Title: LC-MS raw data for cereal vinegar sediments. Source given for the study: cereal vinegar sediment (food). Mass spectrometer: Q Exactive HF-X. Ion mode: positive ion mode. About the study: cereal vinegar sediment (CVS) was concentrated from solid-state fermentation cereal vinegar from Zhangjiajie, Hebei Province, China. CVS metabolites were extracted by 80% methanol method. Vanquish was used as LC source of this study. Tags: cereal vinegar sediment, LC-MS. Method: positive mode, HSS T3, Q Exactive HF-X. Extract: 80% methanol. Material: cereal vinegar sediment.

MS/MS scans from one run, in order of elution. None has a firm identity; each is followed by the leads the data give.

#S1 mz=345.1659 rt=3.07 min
213.1241|999 C10H17N2O3+
345.1660|951 C15H25N2O7+ precursor
201.0875|697 C8H13N2O4+
97.0291|349 C5H5O2+
192.0660|341
70.0660|321 C4H8N+
327.1211|309
328.1465|233
279.0996|192 C13H15N2O5+ (loss of C2H10O2)
309.1108|177
102.0556|176 C4H8NO2+
255.1709|158 C13H23N2O3+ (loss of C2H2O4)
90.0559|153 C3H8NO2+
195.1136|152 C10H15N2O2+
Best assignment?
Tentative composition C15H25N2O7+. This scan alone may not settle the call.

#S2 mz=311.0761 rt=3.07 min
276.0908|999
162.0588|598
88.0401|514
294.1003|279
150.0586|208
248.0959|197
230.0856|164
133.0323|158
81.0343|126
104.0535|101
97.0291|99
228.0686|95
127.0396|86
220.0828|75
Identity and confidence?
Low-mass fragments fit 127.0396 C6H7O3+, 97.0291 C5H5O2+, 88.0401 C3H6NO2+, 81.0343 C5H5O+.

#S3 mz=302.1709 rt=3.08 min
169.1340|999 C9H17N2O+
70.0659|919 C4H8N+
128.0710|316 C6H10NO2+
256.1299|309 C11H18N3O4+ (loss of C2H6O)
197.1288|261 C10H17N2O2+
140.0709|245 C7H10NO2+
140.0346|239 C6H6NO3+
257.1130|232
284.1198|205
122.0604|106 C7H8NO+
158.0932|96 C6H12N3O2+
72.0816|88 C4H10N+
285.1083|78
238.1195|77 C11H16N3O3+ (loss of C2H8O2)
What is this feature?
Tentatively Pro-Val-Ser, CC(C)C(NC(=O)C1CCCN1)C(=O)NC(CO)C(=O)O or a related isomer (C13H23N3O5, [M+H]+).
Chance of each structure for C13H23N3O5 [M+H]+: Pro-Val-Ser, CC(C)C(NC(=O)C1CCCN1)C(=O)NC(CO)C(=O)O, p=37% | something else, p=63%
